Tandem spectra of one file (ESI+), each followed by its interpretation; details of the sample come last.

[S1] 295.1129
1) 295.1138; 1.000 <C14H19N2O3S+ precursor>
2) 120.0799; 0.560 <C8H10N+>
3) 166.0883; 0.431 <C9H12NO2+>
4) 102.0384; 0.305 <C4H8NS+>
5) 85.0113; 0.287 <C4H5S+>
6) 182.1165; 0.249
7) 146.0965; 0.222 <C10H12N+>
8) 249.1170; 0.213
9) 84.0800; 0.177 <C5H10N+>
10) 276.1435; 0.162
11) 224.1870; 0.153
12) 183.1152; 0.147 <C9H15N2O2+>
13) 190.1331; 0.141
14) 270.0864; 0.129
15) 246.1164; 0.123 <C14H16NO3+ (H3NS lost)>
16) 147.0633; 0.120
17) 216.1203; 0.120
18) 286.6824; 0.117
19) 219.1418; 0.114
20) 241.1456; 0.114
21) 279.1572; 0.114
22) 91.0563; 0.111 <C7H7+>
23) 146.0565; 0.111
24) 111.0475; 0.108
25) 252.0796; 0.105
26) 156.0600; 0.102
27) 126.1296; 0.099 <C8H16N+>
28) 211.1044; 0.096
Interpretation: Likely formula C14H18N2O3S ([M+H]+, ion C14H19N2O3S+). Class: Carboxylic acids and derivatives. A better scan would help confirm this. tR 179 s.

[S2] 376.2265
1) 120.0805; 1.000 <C8H10N+>
2) 86.0965; 0.894 <C5H12N+>
3) 376.2213; 0.766 <C20H30N3O4+ precursor>
4) 116.0710; 0.707 <C5H10NO2+>
5) 217.1386; 0.465
6) 263.1441; 0.378 <C19H19O+>
7) 374.2075; 0.312
8) 245.1313; 0.255 <C14H17N2O2+>
9) 229.1554; 0.236 <C11H21N2O3+>
10) 104.0544; 0.217
11) 249.1321; 0.207
12) 209.0618; 0.204
13) 293.2160; 0.196
14) 211.1447; 0.188 <C11H19N2O2+>
15) 246.1311; 0.179 <C18H16N+>
16) 84.0805; 0.177 <C5H10N+>
17) 169.1300; 0.168
18) 136.0838; 0.158
19) 171.0603; 0.158
20) 173.1306; 0.158 <C8H17N2O2+>
21) 244.1682; 0.158 <C11H22N3O3+>
22) 245.0980; 0.149
23) 185.1604; 0.139
24) 174.0649; 0.136
25) 233.1615; 0.136
26) 170.0587; 0.133
27) 255.1581; 0.133 <C14H23O4+>
28) 374.1347; 0.130
Interpretation: Likely formula C20H29N3O4 ([M+H]+, ion C20H30N3O4+). A better scan would help confirm this. tR 180 s.
Chance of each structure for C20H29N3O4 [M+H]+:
- Phe-Pro-Ile, CCC(C)C(NC(=O)C1CCCN1C(=O)C(N)Cc1ccccc1)C(=O)O: 16%
- Pro-Phe-Ile, CCC(C)C(NC(=O)C(Cc1ccccc1)NC(=O)C1CCCN1)C(=O)O: 4%
- something else: 80%

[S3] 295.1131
1) 295.1127; 1.000 <C14H19N2O3S+ precursor>
2) 182.1200; 0.613 <C10H16NO2+>
3) 120.0825; 0.299 <C8H10N+>
4) 166.0897; 0.291
5) 102.0385; 0.255 <C4H8NS+>
6) 154.1254; 0.230
7) 192.1047; 0.217
8) 110.0725; 0.125
9) 86.0982; 0.098 <C5H12N+>
10) 85.0109; 0.087 <C4H5S+>
11) 183.1186; 0.085
12) 293.1625; 0.083
13) 249.1001; 0.079
14) 275.1435; 0.077
15) 123.1181; 0.074 <C9H15+>
16) 194.1165; 0.062
17) 233.1115; 0.060 <C13H17N2S+ (CH2O3 lost)>
18) 227.8606; 0.056
19) 87.0433; 0.052 <C4H7O2+>
20) 170.0858; 0.046
21) 177.0916; 0.045 <C11H13O2+>
22) 238.1230; 0.044
23) 196.0963; 0.043 <C10H14NO3+ (C4H5NS lost)>
24) 277.0541; 0.043
25) 176.0602; 0.042
26) 261.1090; 0.042
27) 193.1213; 0.041
28) 201.1267; 0.041
Interpretation: Likely formula C14H18N2O3S ([M+H]+, ion C14H19N2O3S+). A better scan would help confirm this. tR 181 s.

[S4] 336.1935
1) 143.1189; 1.000 <C7H15N2O+>
2) 120.0820; 0.501 <C8H10N+>
3) 86.0974; 0.486 <C5H12N+>
4) 166.0881; 0.375 <C9H12NO2+>
5) 171.1125; 0.312 <C8H15N2O2+>
6) 336.1956; 0.231 <C17H26N3O4+ precursor>
7) 334.1692; 0.228
8) 208.0631; 0.147 <C10H10NO4+>
9) 144.1243; 0.146
10) 177.1013; 0.136
11) 205.1061; 0.133
12) 270.1154; 0.111
13) 334.2049; 0.103
14) 133.1117; 0.102
15) 109.1033; 0.097 <C8H13+>
16) 300.1607; 0.083
17) 317.2050; 0.082
18) 163.1202; 0.079
19) 116.0736; 0.074
20) 159.0967; 0.072
21) 140.1062; 0.070 <C8H14NO+>
22) 240.8047; 0.070
23) 243.8741; 0.067
24) 280.1607; 0.067
25) 197.1066; 0.064
26) 262.1625; 0.064
27) 182.9354; 0.062
28) 203.8900; 0.062
Interpretation: Tentative composition C17H26N3O4+. tR 181 s.
Chance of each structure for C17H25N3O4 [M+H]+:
- Gly-Leu-Phe, CC(C)CC(NC(=O)CN)C(=O)NC(Cc1ccccc1)C(=O)O: 38%
- Leu-Gly-Phe, CC(C)CC(N)C(=O)NCC(=O)NC(Cc1ccccc1)C(=O)O: 7%
- Gly-Ile-Phe, CCC(C)C(NC(=O)CN)C(=O)NC(Cc1ccccc1)C(=O)O: 5%
- Val-Ala-Phe, CC(NC(=O)C(N)C(C)C)C(=O)NC(Cc1ccccc1)C(=O)O: 3%
- something else: 47%

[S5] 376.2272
1) 86.0952; 1.000
2) 376.2239; 1.000 <C20H30N3O4+ precursor>
3) 185.1647; 0.742 <C10H21N2O+>
4) 213.1610; 0.590 <C11H21N2O2+>
5) 229.1578; 0.590
6) 217.1399; 0.570
7) 116.0721; 0.410 <C5H10NO2+>
8) 120.0809; 0.359 <C8H10N+>
9) 245.1301; 0.336 <C14H17N2O2+>
10) 374.2162; 0.328
11) 263.1344; 0.316
12) 277.1412; 0.293
13) 166.0857; 0.250 <C9H12NO2+>
14) 81.0698; 0.230 <C6H9+>
15) 127.0910; 0.230
16) 237.1052; 0.227
17) 129.1036; 0.215 <C6H13N2O+>
18) 295.1679; 0.211
19) 145.1046; 0.207
20) 341.1540; 0.207
21) 85.0835; 0.199
22) 87.0987; 0.195
23) 211.0776; 0.191
24) 173.1316; 0.188
25) 189.1028; 0.188 <C11H13N2O+>
26) 237.1492; 0.188 <C14H21O3+>
27) 311.1862; 0.188
28) 331.2100; 0.188
Interpretation: Likely formula C20H29N3O4 ([M+H]+, ion C20H30N3O4+). A better scan would help confirm this. tR 181 s.
Chance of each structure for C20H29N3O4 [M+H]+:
- Phe-Pro-Ile, CCC(C)C(NC(=O)C1CCCN1C(=O)C(N)Cc1ccccc1)C(=O)O: 10%
- Leu-Pro-Phe, CC(C)CC(N)C(=O)N1CCCC1C(=O)NC(Cc1ccccc1)C(=O)O: 5%
- Ile-Phe-Pro, CCC(C)C(N)C(=O)NC(Cc1ccccc1)C(=O)N1CCCC1C(=O)O: 4%
- Leu-Phe-Pro, CC(C)CC(N)C(=O)NC(Cc1ccccc1)C(=O)N1CCCC1C(=O)O: 4%
- something else: 77%

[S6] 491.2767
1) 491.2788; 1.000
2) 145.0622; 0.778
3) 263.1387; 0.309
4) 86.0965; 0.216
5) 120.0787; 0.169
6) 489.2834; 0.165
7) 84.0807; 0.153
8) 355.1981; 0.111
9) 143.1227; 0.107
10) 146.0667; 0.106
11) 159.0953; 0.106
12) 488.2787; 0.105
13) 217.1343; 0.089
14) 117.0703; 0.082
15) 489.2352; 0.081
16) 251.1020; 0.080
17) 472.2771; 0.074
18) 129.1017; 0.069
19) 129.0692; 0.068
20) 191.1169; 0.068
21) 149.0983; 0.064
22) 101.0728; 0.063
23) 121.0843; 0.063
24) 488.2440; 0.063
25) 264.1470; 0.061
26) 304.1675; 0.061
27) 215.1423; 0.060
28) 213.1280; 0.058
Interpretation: By mass alone: 101.0728 C4H9N2O+, 86.0965 C5H12N+, 84.0807 C5H10N+. Formula: undetermined. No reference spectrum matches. tR 182 s.

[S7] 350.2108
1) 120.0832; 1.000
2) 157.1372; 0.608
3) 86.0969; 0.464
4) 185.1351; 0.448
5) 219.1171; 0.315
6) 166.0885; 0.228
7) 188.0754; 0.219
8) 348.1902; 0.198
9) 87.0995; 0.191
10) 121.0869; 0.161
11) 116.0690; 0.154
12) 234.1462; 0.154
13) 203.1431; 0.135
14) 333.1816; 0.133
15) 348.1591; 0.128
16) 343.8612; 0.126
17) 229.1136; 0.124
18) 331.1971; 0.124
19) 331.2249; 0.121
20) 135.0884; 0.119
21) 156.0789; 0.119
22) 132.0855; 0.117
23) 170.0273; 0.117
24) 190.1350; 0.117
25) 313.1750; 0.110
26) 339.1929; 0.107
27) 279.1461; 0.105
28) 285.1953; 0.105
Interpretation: Ion formula C18H28N3O4+; adduct and structure open. A better scan would help confirm this. tR 182 s.

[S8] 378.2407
1) 213.1634; 1.000 <C16H21+>
2) 120.0833; 0.859
3) 86.0963; 0.706 <C5H12N+>
4) 229.1599; 0.551 <C16H21O+>
5) 217.1387; 0.508
6) 376.2304; 0.503
7) 185.1674; 0.444 <C10H21N2O+>
8) 116.0703; 0.243 <C5H10NO2+>
9) 378.2381; 0.234 <C20H32N3O4+ precursor>
10) 358.1818; 0.226
11) 129.1019; 0.215 <C6H13N2O+>
12) 185.1317; 0.215 <C14H17+>
13) 214.1640; 0.209
14) 279.1734; 0.209 <C15H23N2O3+ (C5H9NO lost)>
15) 247.1449; 0.195 <C14H19N2O2+>
16) 265.1536; 0.189 <C14H21N2O3+>
17) 245.1373; 0.186
18) 132.0966; 0.184
19) 166.0899; 0.184
20) 172.1166; 0.184
21) 233.1556; 0.167 <C15H21O2+>
22) 326.2203; 0.155
23) 159.0960; 0.150
24) 136.0779; 0.147 <C8H10NO+>
25) 203.1037; 0.144 <C8H15N2O4+>
26) 157.0995; 0.136 <C7H13N2O2+>
27) 173.0741; 0.136
28) 170.0607; 0.133 <C11H8NO+>
Interpretation: Tentatively Val-Leu-Phe, CC(C)CC(NC(=O)C(N)C(C)C)C(=O)NC(Cc1ccccc1)C(=O)O or a related isomer (C20H31N3O4, [M+H]+). tR 182 s.
Chance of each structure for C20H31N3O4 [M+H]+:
- Leu-Val-Phe, CC(C)CC(N)C(=O)NC(C(=O)NC(Cc1ccccc1)C(=O)O)C(C)C: 15%
- Ile-Val-Phe, CCC(C)C(N)C(=O)NC(C(=O)NC(Cc1ccccc1)C(=O)O)C(C)C: 8%
- Val-Ile-Phe, CCC(C)C(NC(=O)C(N)C(C)C)C(=O)NC(Cc1ccccc1)C(=O)O: 5%
- Val-Leu-Phe, CC(C)CC(NC(=O)C(N)C(C)C)C(=O)NC(Cc1ccccc1)C(=O)O: 4%
- something else: 68%

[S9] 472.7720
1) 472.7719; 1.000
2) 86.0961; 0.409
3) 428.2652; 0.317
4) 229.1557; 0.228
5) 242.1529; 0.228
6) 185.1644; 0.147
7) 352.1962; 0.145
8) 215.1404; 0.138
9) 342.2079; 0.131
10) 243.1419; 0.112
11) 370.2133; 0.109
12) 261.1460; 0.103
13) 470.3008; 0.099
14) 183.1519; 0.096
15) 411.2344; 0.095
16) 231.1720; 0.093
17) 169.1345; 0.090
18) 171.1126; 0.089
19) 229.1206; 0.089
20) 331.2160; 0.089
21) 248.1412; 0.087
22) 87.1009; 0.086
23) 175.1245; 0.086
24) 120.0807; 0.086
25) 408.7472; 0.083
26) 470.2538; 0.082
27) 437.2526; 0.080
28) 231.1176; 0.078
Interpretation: By mass alone: 86.0961 C5H12N+. Formula: undetermined. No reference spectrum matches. tR 183 s.

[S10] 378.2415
1) 213.1621; 1.000 <C11H21N2O2+>
2) 376.2255; 0.926
3) 120.0823; 0.804 <C8H10N+>
4) 86.0953; 0.780 <C5H12N+>
5) 185.1663; 0.515 <C10H21N2O+>
6) 217.1419; 0.366
7) 378.2370; 0.339 <C20H32N3O4+ precursor>
8) 233.1625; 0.292
9) 363.2178; 0.248
10) 371.1693; 0.234
11) 247.1456; 0.218 <C14H19N2O2+>
12) 245.1281; 0.209 <C14H17N2O2+>
13) 279.1685; 0.207
14) 215.1369; 0.204
15) 246.1223; 0.187
16) 116.0715; 0.185 <C5H10NO2+>
17) 87.0454; 0.182 <C4H7O2+>
18) 230.1584; 0.176
19) 121.0830; 0.168
20) 265.1633; 0.168
21) 207.0926; 0.162 <C14H11N2+>
22) 286.1878; 0.157
23) 373.2343; 0.157
24) 201.1276; 0.154 <C14H17O+>
25) 129.1063; 0.151
26) 221.1336; 0.149 <C17H17+>
27) 263.1502; 0.149
28) 294.2197; 0.149 <C16H28N3O2+ (C4H4O2 lost)>
Interpretation: Tentative composition C20H32N3O4+. A better scan would help confirm this. tR 183 s.

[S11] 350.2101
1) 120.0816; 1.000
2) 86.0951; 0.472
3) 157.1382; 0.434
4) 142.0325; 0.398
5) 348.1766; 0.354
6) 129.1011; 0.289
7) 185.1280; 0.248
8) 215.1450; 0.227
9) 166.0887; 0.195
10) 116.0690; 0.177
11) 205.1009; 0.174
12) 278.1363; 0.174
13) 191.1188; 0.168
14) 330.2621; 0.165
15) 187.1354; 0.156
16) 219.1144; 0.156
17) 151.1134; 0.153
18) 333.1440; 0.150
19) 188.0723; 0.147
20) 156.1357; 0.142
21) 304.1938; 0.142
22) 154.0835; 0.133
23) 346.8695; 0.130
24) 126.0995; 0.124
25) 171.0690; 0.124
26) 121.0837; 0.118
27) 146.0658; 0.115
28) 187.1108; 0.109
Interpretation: Ion formula C18H28N3O4+; adduct and structure open. A better scan would help confirm this. tR 183 s.

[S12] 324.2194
1) 324.2163; 1.000 <C18H30NO4+ precursor>
2) 306.2078; 0.571 <C18H28NO3+ (H2O lost)>
3) 164.0717; 0.152 <C9H10NO2+>
4) 86.0958; 0.125 <C5H12N+>
5) 182.0873; 0.124
6) 171.1151; 0.122
7) 183.0914; 0.120
8) 137.0819; 0.114 <C5H13O4+>
9) 177.1301; 0.111 <C12H17O+>
10) 288.1982; 0.104 <C18H26NO2+ (2 H2O lost)>
11) 116.0740; 0.102
12) 148.1136; 0.102 <C10H14N+>
13) 165.0524; 0.101
14) 165.0844; 0.099
15) 278.2091; 0.096
16) 322.1511; 0.096
17) 307.2173; 0.094
18) 304.1827; 0.092
19) 143.1179; 0.089
20) 322.1978; 0.087
21) 272.1836; 0.076
22) 194.1194; 0.074 <C11H16NO2+>
23) 104.0520; 0.071
24) 304.6847; 0.071
25) 102.0874; 0.064
26) 116.9706; 0.064
27) 244.1729; 0.064 <C16H22NO+ (C2H8O3 lost)>
28) 252.1590; 0.064 <C14H22NO3+ (C4H8O lost)>
Interpretation: Tentative composition C18H30NO4+. tR 184 s.

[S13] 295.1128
1) 295.1134; 1.000 <C14H19N2O3S+ precursor>
2) 182.1189; 0.549 <C10H16NO2+>
3) 191.0950; 0.302
4) 173.0831; 0.281
5) 154.1241; 0.272 <C9H16NO+>
6) 102.0359; 0.225 <C7H4N+>
7) 166.0856; 0.191 <C9H12NO2+>
8) 87.0439; 0.136 <C4H7O2+>
9) 277.1308; 0.132
10) 120.0831; 0.123 <C8H10N+>
11) 192.1056; 0.103
12) 85.0092; 0.093
13) 105.0551; 0.078 <C4H9O3+>
14) 155.0669; 0.064
15) 86.0965; 0.062 <C5H12N+>
16) 293.1784; 0.058
17) 146.0972; 0.056 <C10H12N+>
18) 129.1067; 0.051
19) 103.0402; 0.049
20) 120.0653; 0.049 <C4H10NO3+>
21) 206.0650; 0.049 <C11H12NOS+ (C3H7NO2 lost)>
22) 293.1375; 0.048
23) 233.1599; 0.042
24) 137.0480; 0.041
25) 174.0858; 0.040
26) 292.7081; 0.038
27) 250.1574; 0.037
28) 133.1030; 0.036 <C10H13+>
Interpretation: Likely formula C14H18N2O3S ([M+H]+, ion C14H19N2O3S+). A better scan would help confirm this. tR 184 s.

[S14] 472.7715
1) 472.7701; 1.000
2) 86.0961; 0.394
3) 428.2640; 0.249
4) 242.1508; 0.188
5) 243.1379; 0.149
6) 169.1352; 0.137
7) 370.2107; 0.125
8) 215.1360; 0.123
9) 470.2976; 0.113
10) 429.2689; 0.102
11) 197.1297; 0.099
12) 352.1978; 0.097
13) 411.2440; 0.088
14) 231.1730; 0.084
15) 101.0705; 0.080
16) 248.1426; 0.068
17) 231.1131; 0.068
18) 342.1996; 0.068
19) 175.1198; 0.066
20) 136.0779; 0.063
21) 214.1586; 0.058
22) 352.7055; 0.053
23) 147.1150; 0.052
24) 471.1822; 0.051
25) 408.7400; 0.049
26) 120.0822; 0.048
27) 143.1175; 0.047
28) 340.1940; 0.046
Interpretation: By mass alone: 120.0822 C8H10N+, 101.0705 C4H9N2O+, 86.0961 C5H12N+. Formula: undetermined. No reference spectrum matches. tR 184 s.

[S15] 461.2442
1) 229.1569; 1.000 <C11H21N2O3+>
2) 461.2440; 0.217 <C20H37N4O6S+ precursor>
3) 459.2685; 0.178
4) 86.0970; 0.173 <C5H12N+>
5) 263.1446; 0.098
6) 229.1245; 0.088 <C15H17O2+>
7) 129.1044; 0.079 <C6H13N2O+>
8) 205.1015; 0.078
9) 230.1610; 0.077
10) 120.0788; 0.076
11) 458.2463; 0.075
12) 157.0941; 0.061
13) 116.0688; 0.057
14) 459.2227; 0.056
15) 458.7766; 0.053
16) 231.1703; 0.050 <C11H23N2O3+>
17) 233.0974; 0.048
18) 130.0514; 0.047 <C5H8NO3+>
19) 328.1949; 0.047
20) 361.2195; 0.046 <C17H33N2O4S+>
21) 84.0809; 0.046 <C5H10N+>
22) 183.1512; 0.046 <C10H19N2O+>
23) 459.1821; 0.046
24) 346.2141; 0.042 <C19H28N3O3+>
25) 247.1313; 0.040 <C10H19N2O5+>
26) 230.1209; 0.039
27) 185.1656; 0.039
28) 136.0829; 0.038
Interpretation: Likely formula C20H36N4O6S ([M+H]+, ion C20H37N4O6S+). Class: Carboxylic acids and derivatives. tR 184 s.
Chance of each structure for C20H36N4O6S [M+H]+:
- CCC(C)C(NC(=O)C1CCCN1C(=O)C(CCSC)NC(=O)C(N)C(C)O)C(=O)O (in silico): 8%
- CSCCC(NC(=O)C(N)C(C)O)C(=O)N1CCCC1C(=O)NC(CC(C)C)C(=O)O (in silico): 3%
- something else: 89%

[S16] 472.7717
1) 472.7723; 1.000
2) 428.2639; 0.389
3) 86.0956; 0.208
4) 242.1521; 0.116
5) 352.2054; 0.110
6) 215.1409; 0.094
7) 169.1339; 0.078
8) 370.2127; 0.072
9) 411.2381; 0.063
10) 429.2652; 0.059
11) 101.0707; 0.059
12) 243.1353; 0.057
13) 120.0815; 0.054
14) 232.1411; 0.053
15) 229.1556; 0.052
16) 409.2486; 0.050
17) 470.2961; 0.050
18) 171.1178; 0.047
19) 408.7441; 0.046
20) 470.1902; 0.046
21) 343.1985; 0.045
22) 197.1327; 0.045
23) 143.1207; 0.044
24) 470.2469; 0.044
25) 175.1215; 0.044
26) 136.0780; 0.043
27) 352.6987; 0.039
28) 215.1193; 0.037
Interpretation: By mass alone: 101.0707 C4H9N2O+, 86.0956 C5H12N+. Formula: undetermined. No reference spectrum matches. tR 186 s.

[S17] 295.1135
1) 295.1142; 1.000 <C14H19N2O3S+ precursor>
2) 102.0373; 0.439 <C4H8NS+>
3) 166.0890; 0.303
4) 192.1035; 0.286 <C11H14NO2+>
5) 277.1333; 0.235
6) 154.1265; 0.199
7) 120.0824; 0.196 <C8H10N+>
8) 86.0959; 0.109 <C5H12N+>
9) 173.0827; 0.092
10) 105.0525; 0.083
11) 121.0867; 0.075
12) 146.0987; 0.073 <C10H12N+>
13) 293.2117; 0.073
14) 203.0850; 0.067 <C8H15N2O2S+ (C6H4O lost)>
15) 84.0813; 0.065 <C5H10N+>
16) 87.0431; 0.065 <C4H7O2+>
17) 206.0587; 0.065
18) 290.9314; 0.064
19) 85.0134; 0.061
20) 173.0526; 0.061
21) 191.0927; 0.057
22) 182.1105; 0.055
23) 187.1153; 0.051
24) 139.0533; 0.048 <C3H11N2O2S+>
25) 236.1085; 0.048
26) 276.1066; 0.048
27) 123.0823; 0.045 <C8H11O+>
28) 226.0163; 0.045
Interpretation: Tentative composition C14H19N2O3S+. A better scan would help confirm this. tR 186 s.

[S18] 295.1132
1) 295.1162; 1.000 <C14H19N2O3S+ precursor>
2) 102.0373; 0.322 <C4H8NS+>
3) 120.0810; 0.306 <C8H10N+>
4) 166.0918; 0.271
5) 85.0103; 0.187 <C4H5S+>
6) 192.1052; 0.126
7) 154.1267; 0.122
8) 182.1171; 0.113 <C10H16NO2+>
9) 173.0853; 0.110
10) 191.0951; 0.107
11) 277.1342; 0.089
12) 249.1118; 0.074
13) 247.1208; 0.073
14) 194.1196; 0.072 <C11H16NO2+>
15) 86.0961; 0.070 <C5H12N+>
16) 175.1134; 0.068 <C12H15O+>
17) 212.1408; 0.062
18) 111.0478; 0.053
19) 95.0843; 0.052
20) 147.1171; 0.051 <C11H15+>
21) 220.0981; 0.050 <C12H14NO3+ (C2H5NS lost)>
22) 79.0550; 0.048 <C6H7+>
23) 280.1582; 0.046
24) 97.0661; 0.042 <C6H9O+>
25) 233.1341; 0.042
26) 87.0461; 0.042 <C4H7O2+>
27) 105.0524; 0.041
28) 130.0671; 0.041 <C9H8N+>
Interpretation: Tentative composition C14H19N2O3S+. A better scan would help confirm this. tR 187 s.

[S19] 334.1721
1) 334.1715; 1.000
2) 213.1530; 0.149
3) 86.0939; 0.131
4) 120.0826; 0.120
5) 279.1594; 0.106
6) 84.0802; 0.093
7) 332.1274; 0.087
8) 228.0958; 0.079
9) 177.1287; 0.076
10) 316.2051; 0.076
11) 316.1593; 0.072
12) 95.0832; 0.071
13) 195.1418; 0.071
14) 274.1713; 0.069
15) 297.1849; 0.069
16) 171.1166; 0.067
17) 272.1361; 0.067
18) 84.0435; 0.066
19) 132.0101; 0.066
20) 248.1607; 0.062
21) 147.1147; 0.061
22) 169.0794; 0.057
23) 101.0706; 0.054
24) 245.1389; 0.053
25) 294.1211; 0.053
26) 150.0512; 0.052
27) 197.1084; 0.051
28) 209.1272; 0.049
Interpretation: Tentative composition C15H28NO5S+. A better scan would help confirm this. tR 188 s.

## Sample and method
Sample origin: Mus musculus
Acquired on: maXis
Preparation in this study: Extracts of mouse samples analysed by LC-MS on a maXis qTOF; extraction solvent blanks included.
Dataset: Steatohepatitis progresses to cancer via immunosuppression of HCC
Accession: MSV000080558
